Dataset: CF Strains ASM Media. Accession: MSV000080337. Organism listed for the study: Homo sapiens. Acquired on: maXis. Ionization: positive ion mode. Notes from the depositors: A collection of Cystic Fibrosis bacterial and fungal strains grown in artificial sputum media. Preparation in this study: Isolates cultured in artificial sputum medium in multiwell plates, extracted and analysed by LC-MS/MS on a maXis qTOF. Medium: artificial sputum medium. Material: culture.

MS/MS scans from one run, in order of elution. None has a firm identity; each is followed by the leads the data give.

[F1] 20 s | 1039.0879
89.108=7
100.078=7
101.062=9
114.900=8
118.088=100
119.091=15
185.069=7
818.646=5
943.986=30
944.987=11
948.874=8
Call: Low-mass fragments fit 118.088 C5H12NO2+, 89.108 C4H13N2+.

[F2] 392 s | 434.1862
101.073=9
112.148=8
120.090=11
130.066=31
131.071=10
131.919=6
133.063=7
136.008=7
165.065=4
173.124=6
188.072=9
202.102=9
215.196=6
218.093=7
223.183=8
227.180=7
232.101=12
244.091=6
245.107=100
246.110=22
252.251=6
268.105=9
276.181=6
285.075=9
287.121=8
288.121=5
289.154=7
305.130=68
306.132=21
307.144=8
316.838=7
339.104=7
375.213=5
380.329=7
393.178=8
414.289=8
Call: Low-mass fragments fit 130.066 C9H8N+. Commonly read as 130.066 (indole methylene), though other structures fit.

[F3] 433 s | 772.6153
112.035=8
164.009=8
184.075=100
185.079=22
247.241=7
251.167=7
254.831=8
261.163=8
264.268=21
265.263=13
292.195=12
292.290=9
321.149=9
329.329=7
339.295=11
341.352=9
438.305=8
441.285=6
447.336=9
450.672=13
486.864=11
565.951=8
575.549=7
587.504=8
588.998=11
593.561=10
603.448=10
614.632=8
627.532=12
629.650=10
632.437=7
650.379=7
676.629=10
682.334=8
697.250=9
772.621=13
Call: Tentative composition C44H87NO7P+. Class: Glycerophospholipids. This scan alone may not settle the call. Confidence 0.81.
Peaks: 247.241 = C18H31+ | 264.268 = C18H34N+ | 575.549 = C35H76O3P+ loss of C9H11NO4 | 593.561 = C42H73O+ loss of C2H14NO6P | 627.532 = C41H71O4+ loss of C3H16NO3P | 676.629 = C43H82NO4+ loss of CH5O3P | 772.621 = C44H87NO7P+ (precursor)

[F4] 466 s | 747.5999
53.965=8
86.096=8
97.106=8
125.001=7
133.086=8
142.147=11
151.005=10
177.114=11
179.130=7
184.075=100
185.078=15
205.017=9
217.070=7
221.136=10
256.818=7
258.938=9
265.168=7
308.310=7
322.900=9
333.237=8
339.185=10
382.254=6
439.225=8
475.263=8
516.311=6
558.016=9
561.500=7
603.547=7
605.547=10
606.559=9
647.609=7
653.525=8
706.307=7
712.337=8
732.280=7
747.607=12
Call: Tentative composition C41H84N2O7P+. Confidence 0.74.
Peaks: 86.096 = C5H12N+ | 125.001 = C2H6O4P+ | 265.168 = C11H26N2O3P+ | 561.500 = C33H70O4P+ loss of C8H14N2O3 | 606.559 = C35H77NO4P+ loss of C6H7NO3 | 747.607 = C41H84N2O7P+ (precursor)

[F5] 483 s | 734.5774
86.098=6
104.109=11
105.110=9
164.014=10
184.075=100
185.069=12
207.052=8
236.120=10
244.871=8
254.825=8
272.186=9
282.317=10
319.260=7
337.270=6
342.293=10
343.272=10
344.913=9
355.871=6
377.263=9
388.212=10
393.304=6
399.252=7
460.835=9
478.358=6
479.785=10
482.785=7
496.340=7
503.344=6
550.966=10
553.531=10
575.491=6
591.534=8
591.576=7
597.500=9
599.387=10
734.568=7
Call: Low-mass fragments fit 86.098 C5H12N+. Tentative formulas, best first: C40H80NO10+ 0.18.

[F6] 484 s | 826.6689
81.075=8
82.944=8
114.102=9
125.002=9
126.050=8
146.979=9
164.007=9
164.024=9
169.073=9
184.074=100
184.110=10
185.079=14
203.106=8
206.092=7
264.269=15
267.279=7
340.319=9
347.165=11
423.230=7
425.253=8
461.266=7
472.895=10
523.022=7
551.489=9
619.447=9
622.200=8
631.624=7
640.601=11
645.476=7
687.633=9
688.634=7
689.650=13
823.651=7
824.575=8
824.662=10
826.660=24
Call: Probably PC O-40:3, C48H92NO7P, as [M+H]+. Confidence 0.70.
Peaks: 184.074 = C5H15NO4P+ | 184.110 = C6H19NO3P+ | 203.106 = C13H15O2+ | 264.269 = C18H34N+ | 340.319 = C21H42NO2+ | 461.266 = C23H42O7P+ | 640.601 = C43H78NO2+ loss of C5H15O5P | 687.633 = C45H83O4+ loss of C3H10NO3P | 688.634 = C41H87NO4P+ loss of C7H6O3 | 689.650 = C45H85O4+ loss of C3H8NO3P | 826.660 = C48H93NO7P+ (precursor)

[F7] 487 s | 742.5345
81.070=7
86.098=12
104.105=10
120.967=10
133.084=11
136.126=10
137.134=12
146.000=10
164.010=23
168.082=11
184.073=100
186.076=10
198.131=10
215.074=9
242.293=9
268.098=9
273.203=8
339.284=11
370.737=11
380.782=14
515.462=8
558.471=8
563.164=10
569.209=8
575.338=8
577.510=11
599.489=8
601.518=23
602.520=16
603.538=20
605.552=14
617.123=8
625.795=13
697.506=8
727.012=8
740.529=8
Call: Tentative composition C41H77NO8P+. Confidence 0.57.
Peaks: 81.070 = C6H9+ | 86.098 = C5H12N+ | 120.967 = C2H2O4P+ | 146.000 = C4H5NO3P+ | 164.010 = C4H7NO4P+ | 168.082 = C12H10N+ | 184.073 = C5H15NO4P+ | 268.098 = C16H14NO3+ | 601.518 = C39H69O4+ loss of C2H8NO4P | 603.538 = C39H71O4+ loss of C2H6NO4P | 605.552 = C39H73O4+ loss of C2H4NO4P

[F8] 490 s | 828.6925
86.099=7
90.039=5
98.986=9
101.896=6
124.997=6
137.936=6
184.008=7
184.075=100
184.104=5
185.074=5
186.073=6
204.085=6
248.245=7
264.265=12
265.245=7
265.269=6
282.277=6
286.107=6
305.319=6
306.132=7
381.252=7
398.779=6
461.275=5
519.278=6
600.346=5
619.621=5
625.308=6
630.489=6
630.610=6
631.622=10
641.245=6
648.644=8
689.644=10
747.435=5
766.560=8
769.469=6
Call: Tentative composition C47H95N3O6P+. Confidence 0.57.
Peaks: 282.277 = C18H36NO+ | 305.319 = C22H41+ | 461.275 = C22H42N2O6P+ | 619.621 = C45H79+ | 630.489 = C35H69NO6P+ loss of C12H26N2

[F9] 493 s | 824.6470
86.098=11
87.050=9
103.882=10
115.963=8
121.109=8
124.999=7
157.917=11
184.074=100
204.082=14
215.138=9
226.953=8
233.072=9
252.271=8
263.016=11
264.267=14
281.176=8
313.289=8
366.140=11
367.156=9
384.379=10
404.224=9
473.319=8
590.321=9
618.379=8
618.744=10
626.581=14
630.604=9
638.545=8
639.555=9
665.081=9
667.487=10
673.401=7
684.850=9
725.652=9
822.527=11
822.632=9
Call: Tentatively the lipid PC O-40:4 (C48H90NO7P, [M+H]+). This scan alone may not settle the call. Confidence 0.51.
Peaks: 86.098 = C5H12N+ | 124.999 = C2H6O4P+ | 184.074 = C5H15NO4P+ | 204.082 = C15H10N+ | 252.271 = C17H34N+ | 264.267 = C18H34N+ | 281.176 = C16H25O4+ | 313.289 = C23H37+ | 638.545 = C35H77NO6P+ loss of C13H14O

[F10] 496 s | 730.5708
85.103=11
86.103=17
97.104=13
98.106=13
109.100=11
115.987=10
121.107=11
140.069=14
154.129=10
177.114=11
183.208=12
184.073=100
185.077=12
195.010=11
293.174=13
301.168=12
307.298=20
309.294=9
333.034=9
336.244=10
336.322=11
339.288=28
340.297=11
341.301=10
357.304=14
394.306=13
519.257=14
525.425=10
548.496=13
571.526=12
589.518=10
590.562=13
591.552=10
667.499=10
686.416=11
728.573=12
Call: Tentative composition C41H81NO7P+.
Peaks: 109.100 = C8H13+ | 184.073 = C5H15NO4P+ | 293.174 = C17H25O4+ | 307.298 = C21H39O+ | 339.288 = C21H39O3+ | 394.306 = C20H45NO4P+ | 525.425 = C28H62O6P+ | 589.518 = C38H69O4+ loss of C3H12NO3P | 590.562 = C35H77NO3P+ loss of C6H4O4

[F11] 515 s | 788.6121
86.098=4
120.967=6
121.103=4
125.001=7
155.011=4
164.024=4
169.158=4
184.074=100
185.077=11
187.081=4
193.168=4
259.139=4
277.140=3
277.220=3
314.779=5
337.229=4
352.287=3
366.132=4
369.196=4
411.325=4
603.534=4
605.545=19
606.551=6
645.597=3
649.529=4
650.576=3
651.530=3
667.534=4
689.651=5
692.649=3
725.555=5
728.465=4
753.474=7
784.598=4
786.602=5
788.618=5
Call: Likely formula C44H86NO8P ([M+H]+, ion C44H87NO8P+). Class: Glycerophospholipids. Confidence 0.74.
Peaks: 86.098 = C5H12N+ | 120.967 = C2H2O4P+ | 125.001 = C2H6O4P+ | 184.074 = C5H15NO4P+ | 788.618 = C44H87NO8P+ (precursor)

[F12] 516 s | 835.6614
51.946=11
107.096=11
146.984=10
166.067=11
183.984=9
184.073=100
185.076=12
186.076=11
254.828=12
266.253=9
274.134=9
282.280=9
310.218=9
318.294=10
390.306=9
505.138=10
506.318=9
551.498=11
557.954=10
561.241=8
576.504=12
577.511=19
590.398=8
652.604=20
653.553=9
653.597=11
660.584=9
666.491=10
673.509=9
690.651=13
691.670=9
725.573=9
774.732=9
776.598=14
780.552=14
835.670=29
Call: Tentative composition C47H93N2NaO6P+. Another ion of the same compound would help confirm this. Confidence 0.63.
Peaks: 146.984 = C4H4O4P+ | 282.280 = C18H36NO+ | 310.218 = C21H28NO+ | 776.598 = C44H84NNaO6P+ loss of C3H9N | 835.670 = C47H93N2NaO6P+ (precursor)

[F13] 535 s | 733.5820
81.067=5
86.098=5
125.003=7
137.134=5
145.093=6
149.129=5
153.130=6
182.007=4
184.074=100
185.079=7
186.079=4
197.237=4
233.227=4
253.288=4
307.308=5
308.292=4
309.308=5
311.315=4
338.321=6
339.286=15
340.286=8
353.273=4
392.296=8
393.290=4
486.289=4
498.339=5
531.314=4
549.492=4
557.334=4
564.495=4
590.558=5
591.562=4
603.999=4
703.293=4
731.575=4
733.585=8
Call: Tentative composition C40H82N2O7P+. Confidence 0.57.
Peaks: 86.098 = C5H12N+ | 149.129 = C6H17N2O2+ | 307.308 = C20H39N2+ | 340.286 = C20H38NO3+ | 564.495 = C35H66NO4+ loss of C5H16NO3P | 733.585 = C40H82N2O7P+ (precursor)

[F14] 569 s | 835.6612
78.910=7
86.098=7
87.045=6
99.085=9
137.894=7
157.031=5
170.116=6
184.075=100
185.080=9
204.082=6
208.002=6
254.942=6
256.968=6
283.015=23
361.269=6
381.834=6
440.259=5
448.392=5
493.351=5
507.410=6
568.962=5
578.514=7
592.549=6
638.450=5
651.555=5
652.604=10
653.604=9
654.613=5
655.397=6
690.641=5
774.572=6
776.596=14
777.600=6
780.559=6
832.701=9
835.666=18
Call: Low-mass fragments fit 87.045 C4H7O2+, 86.098 C5H12N+.

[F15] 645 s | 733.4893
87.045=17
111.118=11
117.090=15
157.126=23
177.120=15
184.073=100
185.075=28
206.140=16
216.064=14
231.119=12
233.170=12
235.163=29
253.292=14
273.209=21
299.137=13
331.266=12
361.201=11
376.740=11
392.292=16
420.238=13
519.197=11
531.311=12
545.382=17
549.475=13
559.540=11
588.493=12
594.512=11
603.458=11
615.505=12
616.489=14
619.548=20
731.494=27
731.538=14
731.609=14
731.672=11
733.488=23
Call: Low-mass fragments fit 111.118 C8H15+, 87.045 C4H7O2+.

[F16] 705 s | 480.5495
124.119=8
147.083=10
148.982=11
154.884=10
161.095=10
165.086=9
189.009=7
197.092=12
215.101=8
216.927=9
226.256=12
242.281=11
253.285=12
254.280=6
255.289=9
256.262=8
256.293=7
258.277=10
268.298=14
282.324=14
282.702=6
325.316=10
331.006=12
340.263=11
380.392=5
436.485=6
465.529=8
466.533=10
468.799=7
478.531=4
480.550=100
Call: Tentative composition C33H70N+.

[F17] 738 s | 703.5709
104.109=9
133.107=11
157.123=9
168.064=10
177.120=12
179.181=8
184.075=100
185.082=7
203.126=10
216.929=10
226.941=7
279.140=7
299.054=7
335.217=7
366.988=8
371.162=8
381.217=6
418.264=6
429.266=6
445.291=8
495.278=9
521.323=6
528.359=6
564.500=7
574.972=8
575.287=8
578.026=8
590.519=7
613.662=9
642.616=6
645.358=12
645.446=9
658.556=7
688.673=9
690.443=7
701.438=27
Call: Tentatively the lipid SM 34:1;O2 (C39H79N2O6P, [M+H]+). Confidence 0.52.
Peaks: 157.123 = C9H17O2+ | 184.075 = C12H10NO+ | 658.556 = C38H77NO5P+ loss of CH3NO
